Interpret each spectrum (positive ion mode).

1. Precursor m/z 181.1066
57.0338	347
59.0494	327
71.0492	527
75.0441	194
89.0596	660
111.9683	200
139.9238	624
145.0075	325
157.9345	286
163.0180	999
The ion is C7H17O5+. This scan alone may not settle the call. RT = 2.0 min

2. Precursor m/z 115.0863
56.0498	25	C3H6N+ (C2H5NO lost)
58.0654	203	C3H8N+ (C2H3NO lost)
72.9372	6
87.0916	139	C4H11N2+ (CO lost)
115.0865	999	C5H11N2O+ precursor
Tentatively 1,3-Dimethyl-2-imidazolidinone, CN1CCN(C)C1=O (C5H10N2O, [M+H]+). (p = 0.68). RT = 2.0 min.
Ranked candidates for C5H10N2O [M+H]+: 1,3-Dimethyl-2-imidazolidinone, CN1CCN(C)C1=O (0.68); 1-methylpiperazin-2-one, CN1CCNCC1=O (0.07); none of these (0.25)

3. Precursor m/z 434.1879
72.0809	105	C4H10N+
169.0972	409	C8H13N2O2+
201.0694	337
235.0569	91
257.1966	114	C12H25N4O2+ (C5H7NO2S2 lost)
306.1299	135	C12H24N3O2S2+ (C5H8N2O2 lost)
323.1575	303	C12H27N4O2S2+ (C5H5NO2 lost)
392.1789	122	C15H30N5O3S2+ (C2H2O lost)
416.1773	177	C17H30N5O3S2+ (H2O lost)
434.1887	999	C17H32N5O4S2+ precursor
Likely formula C17H31N5O4S2 ([M+H]+, ion C17H32N5O4S2+). This scan alone may not settle the call. (p = 0.81). RT = 2.0 min

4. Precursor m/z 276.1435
86.0964	41	C5H12N+ (C7H10O6 lost)
100.0755	36
101.0597	64	C5H9O2+ (C7H13NO4 lost)
118.0863	43	C5H12NO2+ (C7H10O4 lost)
138.0910	87	C8H12NO+ (C4H10O5 lost)
143.1176	170
180.1019	54	C10H14NO2+ (C2H8O4 lost)
198.1125	53	C10H16NO3+ (C2H6O3 lost)
216.1228	999	C10H18NO4+ (C2H4O2 lost)
276.1439	499	C12H22NO6+ precursor
Best ion formula, uncertain: C12H22NO6+. This scan alone may not settle the call. (p = 0.71). RT = 2.0 min

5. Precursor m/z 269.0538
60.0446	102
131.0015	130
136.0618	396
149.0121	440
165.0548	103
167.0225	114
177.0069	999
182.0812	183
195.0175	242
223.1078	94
Reads as metal adduct ion. This scan alone may not settle the call. (p = 0.75). RT = 2.1 min

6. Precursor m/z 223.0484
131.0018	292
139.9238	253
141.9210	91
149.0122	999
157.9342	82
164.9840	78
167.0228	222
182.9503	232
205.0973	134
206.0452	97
Reads as metal adduct ion. (p = 0.50). RT = 2.1 min

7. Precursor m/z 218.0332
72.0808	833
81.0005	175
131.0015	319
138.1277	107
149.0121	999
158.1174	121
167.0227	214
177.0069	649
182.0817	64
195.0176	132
Reads as metal adduct ion. This scan alone may not settle the call. (p = 0.82). RT = 2.1 min

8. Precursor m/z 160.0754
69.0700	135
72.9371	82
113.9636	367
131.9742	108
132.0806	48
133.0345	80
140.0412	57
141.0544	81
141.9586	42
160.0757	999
Best ion formula, uncertain: C10H10NO+. This scan alone may not settle the call. RT = 2.1 min

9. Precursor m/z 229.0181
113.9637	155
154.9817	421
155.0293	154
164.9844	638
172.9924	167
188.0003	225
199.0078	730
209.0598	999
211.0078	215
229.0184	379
Likely iron adduct ion: FeC5H17O4S+. This scan alone may not settle the call. (p = 0.87). RT = 2.1 min

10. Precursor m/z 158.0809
58.0654	60	C3H8N+ (C4H4O3 lost)
69.0700	72	C5H9+ (C2H3NO3 lost)
106.9920	68
112.0756	178	C6H10NO+ (CH2O2 lost)
112.1120	48
125.0025	132
135.0231	96
140.0705	132	C7H10NO2+ (H2O lost)
141.0546	41	C7H9O3+ (NH3 lost)
158.0812	999	C7H12NO3+ precursor
Likely formula C7H11NO3 ([M+H]+, ion C7H12NO3+). This scan alone may not settle the call. (p = 0.72). RT = 2.1 min

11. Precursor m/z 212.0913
126.0549	68	C6H8NO2+ (C4H6O2 lost)
138.0913	132	C8H12NO+ (C2H2O3 lost)
146.9738	357
164.9845	102
166.0862	999	C9H12NO2+ (CH2O2 lost)
169.9898	353
193.0973	69
194.0445	81
194.0797	139
212.0909	306	C10H14NO4+ precursor
Best ion formula, uncertain: C10H14NO4+. (p = 0.59). RT = 2.1 min

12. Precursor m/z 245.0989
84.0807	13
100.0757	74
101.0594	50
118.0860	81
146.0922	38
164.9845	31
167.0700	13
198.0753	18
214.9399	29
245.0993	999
Low-mass fragments fit 146.0922 C5H12N3O2+, 101.0594 C5H9O2+, 84.0807 C5H10N+. Possible markers: 84.0807 (lysine or pipecolate immonium). Formula: undetermined. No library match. RT = 2.1 min

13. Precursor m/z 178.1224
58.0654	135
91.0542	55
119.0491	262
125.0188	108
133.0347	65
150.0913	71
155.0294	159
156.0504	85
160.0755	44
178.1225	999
Best ion formula, uncertain: C11H16NO+. RT = 2.2 min

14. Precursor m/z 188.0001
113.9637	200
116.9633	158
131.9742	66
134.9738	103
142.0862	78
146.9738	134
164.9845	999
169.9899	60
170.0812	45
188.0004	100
Reads as inorganic or metal-containing ion. (p = 0.80). RT = 2.2 min

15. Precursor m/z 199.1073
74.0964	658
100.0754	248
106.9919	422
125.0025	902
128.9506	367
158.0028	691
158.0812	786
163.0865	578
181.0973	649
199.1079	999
Best ion formula, uncertain: C9H15N2O3+. RT = 2.2 min

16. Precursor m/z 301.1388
182.1047	45	C9H14N2O2+•
197.0918	69	C9H13N2O3+ (C4H8O3 lost)
211.1075	225	C10H15N2O3+ (C3H6O3 lost)
228.1328	37
247.1075	64	C13H15N2O3+ (3 H2O lost)
254.1257	70	C12H18N2O4+•
272.1364	358	C12H20N2O5+•
283.1285	165	C13H19N2O5+ (H2O lost)
284.0759	59
301.1394	999	C13H21N2O6+ precursor
Likely formula C13H20N2O6 ([M+H]+, ion C13H21N2O6+). (p = 0.74). RT = 2.2 min

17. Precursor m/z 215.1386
55.0545	24
70.0652	82	C4H8N+ (C6H11NO3 lost)
72.0808	461	C4H10N+ (C6H9NO3 lost)
116.0706	999	C5H10NO2+ (C5H9NO lost)
131.9299	101
133.9267	63
149.9404	180
150.9415	30
151.9374	109
215.1393	141	C10H19N2O3+ precursor
[M+H]+ of C10H18N2O3; probably Valylproline, CC(C)C(N)C(=O)N1CCCC1C(=O)O or a near isomer. Class: Carboxylic acids and derivatives. (p = 0.74). RT = 2.2 min.
Ranked candidates for C10H18N2O3 [M+H]+: Valylproline, CC(C)C(N)C(=O)N1CCCC1C(=O)O (0.74); none of these (0.26)

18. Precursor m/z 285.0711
82.0650	44	C5H8N+
98.0601	163	C5H8NO+ (C6H5NO6 lost)
100.0757	79	C5H10NO+ (C6H3NO6 lost)
137.0342	44	C6H5N2O2+ (C5H8O5 lost)
138.0185	100	C6H4NO3+ (C5H9NO4 lost)
168.0656	62	C8H10NO3+ (C3H3NO4 lost)
249.1236	42
267.0610	561	C11H11N2O6+ (H2O lost)
267.1335	68
268.0449	999	C11H10NO7+ (NH3 lost)
Likely formula C11H12N2O7 ([M+H]+, ion C11H13N2O7+). (p = 0.74). RT = 2.2 min

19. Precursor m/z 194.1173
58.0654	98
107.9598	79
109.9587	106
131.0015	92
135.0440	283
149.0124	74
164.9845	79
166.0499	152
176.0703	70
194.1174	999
Best ion formula, uncertain: C11H16NO2+. This scan alone may not settle the call. RT = 2.2 min

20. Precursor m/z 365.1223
195.0803	479	C14H11O+ (C4H10O7 lost)
201.0905	368	C13H13O2+ (C5H8O6 lost)
225.0910	999	C15H13O2+ (C3H8O6 lost)
239.1065	327	C16H15O2+ (C2H6O6 lost)
241.0860	312	C15H13O3+ (C3H8O5 lost)
243.1014	647	C15H15O3+ (C3H6O5 lost)
267.1013	473	C17H15O3+ (CH6O5 lost)
269.0808	427	C16H13O4+ (C2H8O4 lost)
285.1117	977	C17H17O4+ (CH4O4 lost)
287.0906	311	C16H15O5+ (C2H6O3 lost)
Best ion formula, uncertain: C18H21O8+. (p = 0.59). RT = 2.2 min

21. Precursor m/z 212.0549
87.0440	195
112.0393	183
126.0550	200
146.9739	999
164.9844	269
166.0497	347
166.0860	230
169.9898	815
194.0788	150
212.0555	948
Best ion formula, uncertain: C9H10NO5+. RT = 2.2 min

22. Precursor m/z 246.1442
86.0965	355	C5H12N+ (C5H8N2O4 lost)
87.0553	332	C3H7N2O+ (C7H13NO3 lost)
100.0757	280	C5H10NO+ (C5H10N2O3 lost)
118.0862	265	C5H12NO2+ (C5H8N2O2 lost)
141.1023	377	C7H13N2O+ (C3H7NO3 lost)
166.0862	705	C9H12NO2+ (CH8N2O2 lost)
187.1077	505	C8H15N2O3+ (C2H5NO lost)
200.1258	262
212.0917	729
246.1457	999	C10H20N3O4+ precursor
Likely formula C10H19N3O4 ([M+H]+, ion C10H20N3O4+). Class: Carboxylic acids and derivatives. (p = 0.95). RT = 2.3 min.
Ranked candidates for C10H19N3O4 [M+H]+: Asparaginyl-Isoleucine, CCC(C)C(NC(=O)C(N)CC(N)=O)C(=O)O (0.11); Asn-Leu, CC(C)CC(NC(=O)C(N)CC(N)=O)C(=O)O (0.05); none of these (0.84)

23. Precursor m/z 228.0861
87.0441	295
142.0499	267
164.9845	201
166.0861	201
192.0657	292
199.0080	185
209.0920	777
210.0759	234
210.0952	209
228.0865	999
The ion is C10H14NO5+. This scan alone may not settle the call. RT = 2.3 min

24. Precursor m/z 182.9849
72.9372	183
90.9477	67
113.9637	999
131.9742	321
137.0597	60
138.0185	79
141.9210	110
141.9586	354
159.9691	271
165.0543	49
Reads as inorganic or metal-containing ion. (p = 0.80). RT = 2.3 min

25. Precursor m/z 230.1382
140.0706	442	C7H10NO2+ (C4H10O2 lost)
154.0862	405	C8H12NO2+ (C3H8O2 lost)
164.9845	279
166.1226	169	C10H16NO+ (CH2O2 + H2O lost)
183.1491	195
184.0428	168
194.1176	359	C11H16NO2+ (2 H2O lost)
209.0600	381
212.1280	264	C11H18NO3+ (H2O lost)
230.1381	999	C11H20NO4+ precursor
Best ion formula, uncertain: C11H20NO4+. This spectrum alone may not be enough to confirm it. (p = 0.72). RT = 2.3 min

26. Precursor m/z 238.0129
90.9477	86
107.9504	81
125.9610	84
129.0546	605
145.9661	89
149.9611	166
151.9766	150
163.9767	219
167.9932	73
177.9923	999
Reads as inorganic or metal-containing ion. (p = 0.80). RT = 2.3 min

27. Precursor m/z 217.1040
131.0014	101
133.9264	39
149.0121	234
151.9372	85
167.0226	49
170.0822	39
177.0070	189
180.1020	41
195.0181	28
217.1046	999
Best ion formula, uncertain: C8H18NaO5+. Another ion of the same compound would help confirm this. RT = 2.3 min

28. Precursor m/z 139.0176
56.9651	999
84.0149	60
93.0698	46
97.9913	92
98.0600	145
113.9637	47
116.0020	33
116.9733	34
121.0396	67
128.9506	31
Likely calcium adduct ion: CaC4H7N2O+. (p = 0.92). RT = 2.3 min

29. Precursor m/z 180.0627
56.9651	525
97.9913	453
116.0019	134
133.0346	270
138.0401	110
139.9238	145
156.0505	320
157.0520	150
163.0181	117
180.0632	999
The ion is C7H11NNaO3+. Another ion of the same compound would help confirm this. Some main peaks are unassigned, so the spectrum may be mixed. RT = 2.3 min

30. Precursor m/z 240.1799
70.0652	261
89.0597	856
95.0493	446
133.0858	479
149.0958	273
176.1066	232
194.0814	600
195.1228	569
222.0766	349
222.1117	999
The ion is C10H26NO5+. This scan alone may not settle the call. RT = 2.3 min

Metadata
Organism or sample type: Ovis aries
MS platform: Q Exactive
Preparation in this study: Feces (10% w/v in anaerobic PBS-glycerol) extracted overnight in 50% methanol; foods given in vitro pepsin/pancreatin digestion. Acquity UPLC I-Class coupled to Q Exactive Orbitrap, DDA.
Extract: 50% methanol
Material: feces
Method: LC-MS/MS, Q Exactive, DDA
Title: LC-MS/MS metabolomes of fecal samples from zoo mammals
Keywords: Feces
Accession: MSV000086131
